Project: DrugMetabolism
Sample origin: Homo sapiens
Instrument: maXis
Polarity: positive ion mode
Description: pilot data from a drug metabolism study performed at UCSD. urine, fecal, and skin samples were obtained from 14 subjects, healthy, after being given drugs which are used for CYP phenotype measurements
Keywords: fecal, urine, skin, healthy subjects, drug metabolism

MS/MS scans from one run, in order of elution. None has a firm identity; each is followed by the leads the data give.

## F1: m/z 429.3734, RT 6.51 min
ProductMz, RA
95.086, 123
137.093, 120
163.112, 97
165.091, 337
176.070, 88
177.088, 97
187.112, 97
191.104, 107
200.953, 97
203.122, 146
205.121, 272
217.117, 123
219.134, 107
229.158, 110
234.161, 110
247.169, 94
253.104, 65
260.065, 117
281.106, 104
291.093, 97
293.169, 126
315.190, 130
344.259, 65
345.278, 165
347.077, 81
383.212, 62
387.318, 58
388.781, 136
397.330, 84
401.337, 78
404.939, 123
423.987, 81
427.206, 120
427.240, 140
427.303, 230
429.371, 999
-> Best ion formula, uncertain: C29H49O2+.

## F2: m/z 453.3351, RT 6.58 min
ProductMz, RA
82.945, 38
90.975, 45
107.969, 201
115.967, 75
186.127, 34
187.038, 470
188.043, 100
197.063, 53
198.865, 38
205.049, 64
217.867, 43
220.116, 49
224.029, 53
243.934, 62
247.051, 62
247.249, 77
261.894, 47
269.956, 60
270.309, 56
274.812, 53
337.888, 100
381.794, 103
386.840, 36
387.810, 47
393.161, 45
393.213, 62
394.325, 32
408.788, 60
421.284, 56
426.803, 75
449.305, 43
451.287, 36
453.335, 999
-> Best ion formula, uncertain: C30H45O3+.

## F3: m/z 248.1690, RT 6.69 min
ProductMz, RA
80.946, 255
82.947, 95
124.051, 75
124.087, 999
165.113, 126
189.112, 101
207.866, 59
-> Best ion formula, uncertain: C12H19N6+. The selected precursor is its M+1 isotope peak. (p = 0.77)

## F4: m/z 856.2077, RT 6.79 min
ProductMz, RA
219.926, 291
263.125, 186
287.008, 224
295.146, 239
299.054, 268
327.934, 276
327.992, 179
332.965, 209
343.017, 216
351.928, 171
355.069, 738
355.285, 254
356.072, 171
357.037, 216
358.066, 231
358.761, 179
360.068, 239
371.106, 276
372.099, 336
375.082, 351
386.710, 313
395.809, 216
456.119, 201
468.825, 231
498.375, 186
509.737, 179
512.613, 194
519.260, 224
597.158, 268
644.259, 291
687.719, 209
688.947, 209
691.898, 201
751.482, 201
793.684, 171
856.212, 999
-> Best ion formula, uncertain: C42H40NaO18+. The selected precursor is its M+1 isotope peak.

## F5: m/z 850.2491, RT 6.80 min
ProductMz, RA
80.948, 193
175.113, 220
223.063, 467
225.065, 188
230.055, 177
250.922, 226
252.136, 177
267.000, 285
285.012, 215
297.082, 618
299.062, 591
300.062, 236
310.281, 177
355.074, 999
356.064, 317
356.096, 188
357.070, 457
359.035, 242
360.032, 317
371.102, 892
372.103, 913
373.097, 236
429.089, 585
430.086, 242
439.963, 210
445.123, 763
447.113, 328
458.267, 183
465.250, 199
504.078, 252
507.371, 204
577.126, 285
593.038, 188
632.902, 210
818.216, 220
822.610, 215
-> Reads as siloxane background ion. This scan alone may not settle the call. (p = 0.93)

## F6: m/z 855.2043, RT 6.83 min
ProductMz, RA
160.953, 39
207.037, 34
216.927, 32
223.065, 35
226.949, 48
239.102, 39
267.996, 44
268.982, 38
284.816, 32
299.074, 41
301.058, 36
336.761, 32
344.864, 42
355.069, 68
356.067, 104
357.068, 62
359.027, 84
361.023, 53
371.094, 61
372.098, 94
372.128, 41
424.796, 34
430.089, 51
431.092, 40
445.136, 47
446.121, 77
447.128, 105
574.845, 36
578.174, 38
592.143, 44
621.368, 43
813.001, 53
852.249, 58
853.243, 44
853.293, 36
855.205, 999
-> Best ion formula, uncertain: C42H40NaO18+. This scan alone may not settle the call. (p = 0.74).
Peak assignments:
239.102 C14H16NaO2+
855.205 C42H40NaO18+ precursor

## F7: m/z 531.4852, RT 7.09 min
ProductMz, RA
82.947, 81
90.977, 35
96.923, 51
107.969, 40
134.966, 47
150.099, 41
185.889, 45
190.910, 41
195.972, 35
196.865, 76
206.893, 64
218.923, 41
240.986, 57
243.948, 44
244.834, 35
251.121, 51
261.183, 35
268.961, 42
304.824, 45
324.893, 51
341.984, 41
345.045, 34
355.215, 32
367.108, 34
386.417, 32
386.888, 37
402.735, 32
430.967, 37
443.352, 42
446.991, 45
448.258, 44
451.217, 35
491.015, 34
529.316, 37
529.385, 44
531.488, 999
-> Composition C32H64N2NaO2+; not identified further. This ion alone may not settle the call.

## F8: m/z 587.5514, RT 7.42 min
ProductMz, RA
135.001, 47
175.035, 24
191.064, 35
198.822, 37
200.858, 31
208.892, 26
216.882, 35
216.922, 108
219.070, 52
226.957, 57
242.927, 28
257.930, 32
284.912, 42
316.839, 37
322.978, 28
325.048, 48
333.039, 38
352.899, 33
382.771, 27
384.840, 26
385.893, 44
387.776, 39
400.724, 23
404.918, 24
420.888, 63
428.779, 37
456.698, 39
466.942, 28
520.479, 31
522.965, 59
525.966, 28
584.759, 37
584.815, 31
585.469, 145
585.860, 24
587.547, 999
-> Composition C36H72N2NaO2+; not identified further. This ion alone may not settle the call.

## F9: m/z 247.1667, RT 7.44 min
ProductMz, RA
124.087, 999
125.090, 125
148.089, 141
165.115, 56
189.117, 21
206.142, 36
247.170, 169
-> Best ion formula, uncertain: C12H19N6+. This scan alone may not settle the call. (p = 0.89).
Peak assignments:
124.087 C6H10N3+

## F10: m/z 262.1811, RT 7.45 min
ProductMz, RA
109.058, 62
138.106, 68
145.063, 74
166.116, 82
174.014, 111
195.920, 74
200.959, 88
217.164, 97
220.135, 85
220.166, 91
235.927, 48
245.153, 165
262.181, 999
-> Best ion formula, uncertain: C16H24NO2+. This scan alone may not settle the call.

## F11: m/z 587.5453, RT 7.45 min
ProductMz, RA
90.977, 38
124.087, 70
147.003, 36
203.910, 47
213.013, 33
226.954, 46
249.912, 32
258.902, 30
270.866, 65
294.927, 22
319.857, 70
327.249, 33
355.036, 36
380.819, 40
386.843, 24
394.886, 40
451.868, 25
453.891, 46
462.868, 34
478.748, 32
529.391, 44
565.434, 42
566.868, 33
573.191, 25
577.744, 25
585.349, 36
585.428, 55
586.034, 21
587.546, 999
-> Composition C36H72N2NaO2+; not identified further. This ion alone may not settle the call.

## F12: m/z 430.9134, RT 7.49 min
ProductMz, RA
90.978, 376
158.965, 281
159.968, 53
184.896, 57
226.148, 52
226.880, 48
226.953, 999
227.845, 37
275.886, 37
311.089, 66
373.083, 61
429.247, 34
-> Reads as inorganic or metal-containing ion. (p = 0.80)

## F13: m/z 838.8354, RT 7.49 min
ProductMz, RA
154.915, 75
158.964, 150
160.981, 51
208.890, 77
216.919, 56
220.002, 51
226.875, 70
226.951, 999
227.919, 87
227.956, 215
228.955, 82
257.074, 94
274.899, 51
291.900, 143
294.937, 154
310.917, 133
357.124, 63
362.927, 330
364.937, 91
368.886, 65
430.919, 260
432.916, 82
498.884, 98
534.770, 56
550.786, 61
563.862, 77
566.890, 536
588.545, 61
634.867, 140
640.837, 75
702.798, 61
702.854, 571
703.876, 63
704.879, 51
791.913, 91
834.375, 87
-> Probably not a sample metabolite as such: salt cluster ion, C12H8O20F6Na11+. This scan alone may not settle the call. (p = 0.74)

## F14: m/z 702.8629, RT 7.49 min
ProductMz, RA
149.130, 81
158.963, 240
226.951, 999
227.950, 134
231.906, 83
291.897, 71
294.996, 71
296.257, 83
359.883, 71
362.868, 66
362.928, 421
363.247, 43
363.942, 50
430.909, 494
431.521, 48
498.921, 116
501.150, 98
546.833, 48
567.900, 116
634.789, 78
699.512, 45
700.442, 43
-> Probably not a sample metabolite as such: salt cluster ion, C7H14O21P2Na9+. This scan alone may not settle the call. (p = 0.77)

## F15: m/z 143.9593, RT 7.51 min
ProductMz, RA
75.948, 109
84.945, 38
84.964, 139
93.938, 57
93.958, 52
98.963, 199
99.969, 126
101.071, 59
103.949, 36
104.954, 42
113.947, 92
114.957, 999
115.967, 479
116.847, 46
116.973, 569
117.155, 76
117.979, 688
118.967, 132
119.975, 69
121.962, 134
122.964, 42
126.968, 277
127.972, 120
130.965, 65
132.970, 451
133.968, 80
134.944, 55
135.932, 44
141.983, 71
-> Reads as inorganic or metal-containing ion. (p = 0.80)
